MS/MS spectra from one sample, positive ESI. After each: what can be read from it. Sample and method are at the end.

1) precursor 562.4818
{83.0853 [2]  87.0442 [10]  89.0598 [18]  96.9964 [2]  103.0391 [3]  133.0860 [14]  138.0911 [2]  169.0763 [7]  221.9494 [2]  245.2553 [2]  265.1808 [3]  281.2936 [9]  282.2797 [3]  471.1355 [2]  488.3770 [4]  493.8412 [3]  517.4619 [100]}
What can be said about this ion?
Mass differences fit CH3NO to 517.4619. Fragments with one fitting formula: 89.0598 C4H9O2+, 87.0442 C4H7O2+. RT 7.7 min.

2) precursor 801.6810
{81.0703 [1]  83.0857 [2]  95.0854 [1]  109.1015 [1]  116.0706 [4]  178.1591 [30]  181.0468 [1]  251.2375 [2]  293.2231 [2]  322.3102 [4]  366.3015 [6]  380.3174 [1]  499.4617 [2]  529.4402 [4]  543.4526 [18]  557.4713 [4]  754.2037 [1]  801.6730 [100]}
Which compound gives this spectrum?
Fragments with one fitting formula: 116.0706 C5H10NO2+, 83.0857 C6H11+. RT 6.7 min.

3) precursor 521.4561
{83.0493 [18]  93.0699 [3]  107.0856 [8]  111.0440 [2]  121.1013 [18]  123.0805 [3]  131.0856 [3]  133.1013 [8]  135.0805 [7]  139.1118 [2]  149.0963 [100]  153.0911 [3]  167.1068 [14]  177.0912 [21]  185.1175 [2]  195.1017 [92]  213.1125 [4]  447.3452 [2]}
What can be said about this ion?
Best ion formula, uncertain: C33H61O4+. Confidence 0.65. RT 7.6 min.

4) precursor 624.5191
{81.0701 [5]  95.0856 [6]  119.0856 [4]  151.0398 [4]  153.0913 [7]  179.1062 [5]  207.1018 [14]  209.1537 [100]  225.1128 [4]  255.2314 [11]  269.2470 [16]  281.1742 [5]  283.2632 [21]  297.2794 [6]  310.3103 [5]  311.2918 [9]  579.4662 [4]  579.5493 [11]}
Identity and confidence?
Ranked ion formulas (unconfirmed): C37H70NO6+ (score 0.76, explains 86%). Top candidate: [M+NH4]+ of C37H66O6. Fragments with one fitting formula: 95.0856 C7H11+, 81.0701 C6H9+. RT 7.0 min.

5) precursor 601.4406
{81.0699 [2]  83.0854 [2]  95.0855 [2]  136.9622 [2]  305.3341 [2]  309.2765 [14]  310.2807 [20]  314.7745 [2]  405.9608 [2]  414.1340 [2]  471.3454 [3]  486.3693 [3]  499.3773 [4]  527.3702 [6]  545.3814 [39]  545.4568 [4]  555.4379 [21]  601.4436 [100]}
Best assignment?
Fragments with one fitting formula: 95.0855 C7H11+, 83.0854 C6H11+, 81.0699 C6H9+. RT 7.5 min.

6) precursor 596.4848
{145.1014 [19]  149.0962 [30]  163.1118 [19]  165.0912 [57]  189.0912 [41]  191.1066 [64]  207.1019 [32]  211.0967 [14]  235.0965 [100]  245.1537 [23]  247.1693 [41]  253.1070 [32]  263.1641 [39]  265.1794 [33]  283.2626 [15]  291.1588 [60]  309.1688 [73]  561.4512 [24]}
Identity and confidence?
Best ion formula, uncertain: C35H66NO6+. This scan alone may not settle the call. Confidence 0.66. RT 7.2 min.

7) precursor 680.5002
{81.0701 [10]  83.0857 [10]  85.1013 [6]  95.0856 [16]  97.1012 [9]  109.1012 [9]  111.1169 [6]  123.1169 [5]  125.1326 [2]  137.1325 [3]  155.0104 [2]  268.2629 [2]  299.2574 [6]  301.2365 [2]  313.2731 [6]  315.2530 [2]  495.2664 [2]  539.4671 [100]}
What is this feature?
Ranked ion formulas (unconfirmed): C39H71NO6P+ (score 0.51, explains 97%). Fragments with one fitting formula: 123.1169 C9H15+, 111.1169 C8H15+, 109.1012 C8H13+, 97.1012 C7H13+, 95.0856 C7H11+, 85.1013 C6H13+, 83.0857 C6H11+, 81.0701 C6H9+. RT 7.7 min.

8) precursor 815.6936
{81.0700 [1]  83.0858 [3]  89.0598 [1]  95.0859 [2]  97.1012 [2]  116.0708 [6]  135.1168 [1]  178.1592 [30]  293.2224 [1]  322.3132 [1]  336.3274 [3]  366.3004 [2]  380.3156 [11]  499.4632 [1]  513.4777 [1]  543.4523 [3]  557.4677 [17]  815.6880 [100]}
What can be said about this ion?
Fragments with one fitting formula: 116.0708 C5H10NO2+, 97.1012 C7H13+, 95.0859 C7H11+, 83.0858 C6H11+. RT 7.7 min.

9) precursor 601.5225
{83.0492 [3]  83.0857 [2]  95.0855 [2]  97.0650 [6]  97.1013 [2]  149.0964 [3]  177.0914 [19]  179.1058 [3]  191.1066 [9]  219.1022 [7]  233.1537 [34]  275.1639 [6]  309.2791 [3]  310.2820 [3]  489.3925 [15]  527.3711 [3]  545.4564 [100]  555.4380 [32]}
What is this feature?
Best ion formula, uncertain: C39H69O4+. This ion alone may not settle the call. Confidence 0.62. RT 7.6 min.

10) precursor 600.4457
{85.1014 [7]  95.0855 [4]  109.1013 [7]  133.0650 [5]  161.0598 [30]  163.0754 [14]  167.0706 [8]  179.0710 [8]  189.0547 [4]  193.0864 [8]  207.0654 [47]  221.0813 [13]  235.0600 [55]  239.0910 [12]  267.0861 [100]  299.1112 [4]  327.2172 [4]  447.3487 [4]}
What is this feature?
Fragments with one fitting formula: 109.1013 C8H13+, 85.1014 C6H13+. RT 6.6 min.

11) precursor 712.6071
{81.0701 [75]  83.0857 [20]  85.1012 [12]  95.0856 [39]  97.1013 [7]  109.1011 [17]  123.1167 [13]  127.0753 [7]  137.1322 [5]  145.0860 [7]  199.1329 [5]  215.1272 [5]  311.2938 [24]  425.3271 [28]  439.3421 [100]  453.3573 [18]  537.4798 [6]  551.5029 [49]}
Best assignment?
Best ion formula, uncertain: C42H82NO7+. RT 7.5 min.

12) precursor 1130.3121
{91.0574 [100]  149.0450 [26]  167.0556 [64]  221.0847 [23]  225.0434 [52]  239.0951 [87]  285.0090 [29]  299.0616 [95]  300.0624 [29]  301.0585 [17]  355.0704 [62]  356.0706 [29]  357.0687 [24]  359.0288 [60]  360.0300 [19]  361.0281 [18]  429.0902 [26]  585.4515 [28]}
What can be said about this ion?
Likely siloxane background ion. Confidence 0.95. RT 7.2 min.

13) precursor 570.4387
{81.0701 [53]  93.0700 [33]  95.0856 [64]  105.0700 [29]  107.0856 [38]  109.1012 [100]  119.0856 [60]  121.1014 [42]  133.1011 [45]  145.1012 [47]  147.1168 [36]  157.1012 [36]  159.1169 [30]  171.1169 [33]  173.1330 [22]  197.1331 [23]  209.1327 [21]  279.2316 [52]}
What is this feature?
Ranked ion formulas (unconfirmed): C32H60NO7+ (score 0.34, explains 100%). Fragments with one fitting formula: 145.1012 C11H13+, 133.1011 C10H13+, 121.1014 C9H13+, 119.0856 C9H11+, 109.1012 C8H13+, 107.0856 C8H11+, 95.0856 C7H11+, 81.0701 C6H9+. RT 6.7 min.

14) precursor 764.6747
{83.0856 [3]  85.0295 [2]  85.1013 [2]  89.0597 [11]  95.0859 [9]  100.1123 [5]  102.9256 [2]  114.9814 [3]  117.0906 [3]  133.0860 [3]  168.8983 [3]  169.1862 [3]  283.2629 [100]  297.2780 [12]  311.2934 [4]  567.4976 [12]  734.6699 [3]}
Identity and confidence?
Fragments with one fitting formula: 100.1123 C6H14N+, 95.0859 C7H11+, 89.0597 C4H9O2+. RT 7.4 min.

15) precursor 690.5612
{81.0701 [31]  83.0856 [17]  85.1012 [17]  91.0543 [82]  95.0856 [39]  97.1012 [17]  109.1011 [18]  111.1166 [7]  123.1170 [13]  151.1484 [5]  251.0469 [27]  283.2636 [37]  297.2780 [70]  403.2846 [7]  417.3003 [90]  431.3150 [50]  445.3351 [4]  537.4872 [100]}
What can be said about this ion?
Fragments with one fitting formula: 123.1170 C9H15+, 109.1011 C8H13+, 97.1012 C7H13+, 95.0856 C7H11+, 91.0543 C7H7+, 85.1012 C6H13+, 83.0856 C6H11+, 81.0701 C6H9+. RT 7.5 min.

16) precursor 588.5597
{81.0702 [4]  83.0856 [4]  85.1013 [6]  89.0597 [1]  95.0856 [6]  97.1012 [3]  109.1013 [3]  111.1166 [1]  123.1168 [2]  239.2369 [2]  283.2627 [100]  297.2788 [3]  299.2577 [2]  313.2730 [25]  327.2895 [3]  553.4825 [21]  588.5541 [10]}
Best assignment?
Ranked ion formulas (unconfirmed): C35H74NO5+ (score 0.41, explains 85%). Fragments with one fitting formula: 95.0856 C7H11+, 85.1013 C6H13+. RT 7.4 min.

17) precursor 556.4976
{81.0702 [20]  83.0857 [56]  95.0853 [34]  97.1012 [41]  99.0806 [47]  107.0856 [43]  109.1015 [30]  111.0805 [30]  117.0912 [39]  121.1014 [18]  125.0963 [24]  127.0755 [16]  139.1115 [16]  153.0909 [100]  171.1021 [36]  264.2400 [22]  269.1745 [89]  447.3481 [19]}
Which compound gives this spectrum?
Fragments with one fitting formula: 171.1021 C9H15O3+, 117.0912 C6H13O2+, 109.1015 C8H13+, 107.0856 C8H11+, 99.0806 C6H11O+, 97.1012 C7H13+, 95.0853 C7H11+, 83.0857 C6H11+. RT 7.0 min.

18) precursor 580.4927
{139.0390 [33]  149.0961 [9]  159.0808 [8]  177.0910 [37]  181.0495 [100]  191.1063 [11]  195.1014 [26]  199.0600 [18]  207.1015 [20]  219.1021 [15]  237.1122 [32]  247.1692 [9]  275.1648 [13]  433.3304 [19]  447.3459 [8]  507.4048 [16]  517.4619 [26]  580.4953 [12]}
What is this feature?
Likely formula C35H62O5 ([M+NH4]+, ion C35H66NO5+). Confidence 0.76. RT 7.4 min.

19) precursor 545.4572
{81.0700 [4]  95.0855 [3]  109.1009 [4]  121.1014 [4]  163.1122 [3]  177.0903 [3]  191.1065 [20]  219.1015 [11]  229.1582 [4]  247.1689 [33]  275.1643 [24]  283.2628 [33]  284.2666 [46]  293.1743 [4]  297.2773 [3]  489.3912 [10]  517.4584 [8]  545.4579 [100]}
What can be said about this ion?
Ion formula C35H61O4+; adduct and structure open. This scan alone may not settle the call. Confidence 0.94. RT 7.1 min.

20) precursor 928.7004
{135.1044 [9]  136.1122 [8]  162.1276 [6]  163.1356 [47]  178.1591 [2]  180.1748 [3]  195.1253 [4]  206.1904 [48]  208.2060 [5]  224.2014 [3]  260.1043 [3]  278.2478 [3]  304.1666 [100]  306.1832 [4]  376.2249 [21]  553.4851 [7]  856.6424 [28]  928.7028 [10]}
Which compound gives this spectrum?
Fragments with one fitting formula: 162.1276 C11H16N+, 136.1122 C9H14N+. RT 7.7 min.

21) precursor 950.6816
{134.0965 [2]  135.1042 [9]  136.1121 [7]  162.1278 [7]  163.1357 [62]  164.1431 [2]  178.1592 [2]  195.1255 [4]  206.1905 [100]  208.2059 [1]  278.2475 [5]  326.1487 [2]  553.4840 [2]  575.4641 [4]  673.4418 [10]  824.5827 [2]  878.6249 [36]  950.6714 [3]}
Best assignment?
Fragments with one fitting formula: 162.1278 C11H16N+, 136.1121 C9H14N+. RT 7.7 min.

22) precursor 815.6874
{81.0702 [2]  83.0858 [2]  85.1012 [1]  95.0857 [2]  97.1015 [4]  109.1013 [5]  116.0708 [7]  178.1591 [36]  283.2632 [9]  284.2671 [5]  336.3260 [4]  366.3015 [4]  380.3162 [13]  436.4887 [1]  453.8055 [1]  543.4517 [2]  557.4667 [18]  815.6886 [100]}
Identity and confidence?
Fragments with one fitting formula: 116.0708 C5H10NO2+, 109.1013 C8H13+, 97.1015 C7H13+, 95.0857 C7H11+, 83.0858 C6H11+. RT 7.1 min.

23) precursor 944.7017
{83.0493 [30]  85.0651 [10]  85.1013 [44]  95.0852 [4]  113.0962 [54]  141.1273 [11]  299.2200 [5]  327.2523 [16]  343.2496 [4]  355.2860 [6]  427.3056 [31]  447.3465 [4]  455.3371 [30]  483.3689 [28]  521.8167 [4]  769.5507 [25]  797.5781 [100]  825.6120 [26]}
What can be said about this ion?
Best ion formula, uncertain: C52H98NO13+. Confidence 0.61. RT 7.1 min.

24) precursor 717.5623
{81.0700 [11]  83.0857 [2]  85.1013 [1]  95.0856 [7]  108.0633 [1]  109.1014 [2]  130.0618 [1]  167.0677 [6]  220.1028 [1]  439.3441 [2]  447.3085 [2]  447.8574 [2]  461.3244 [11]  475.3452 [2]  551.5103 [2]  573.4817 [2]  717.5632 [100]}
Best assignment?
Best ion formula, uncertain: C42H78NaO7+. Confidence 0.65. RT 7.5 min.

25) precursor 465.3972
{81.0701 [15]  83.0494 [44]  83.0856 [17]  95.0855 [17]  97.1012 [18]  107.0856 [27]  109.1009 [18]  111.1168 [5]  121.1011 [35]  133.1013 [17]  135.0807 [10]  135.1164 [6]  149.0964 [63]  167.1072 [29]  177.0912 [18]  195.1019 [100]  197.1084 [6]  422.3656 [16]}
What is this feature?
Best ion formula, uncertain: C29H53O4+. Confidence 0.58. RT 6.7 min.

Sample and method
Source: Amycolatopsis
MS platform: Q-Exactive
Preparation in this study: Cell culture extracts analysed by LC-MS/MS on a Q-Exactive instrument.
Study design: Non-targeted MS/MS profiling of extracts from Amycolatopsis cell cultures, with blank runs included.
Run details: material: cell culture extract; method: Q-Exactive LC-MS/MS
Study: Amycolatopsis Extracts
Keywords: Amycolatopsis, LC-MS/MS, extracts
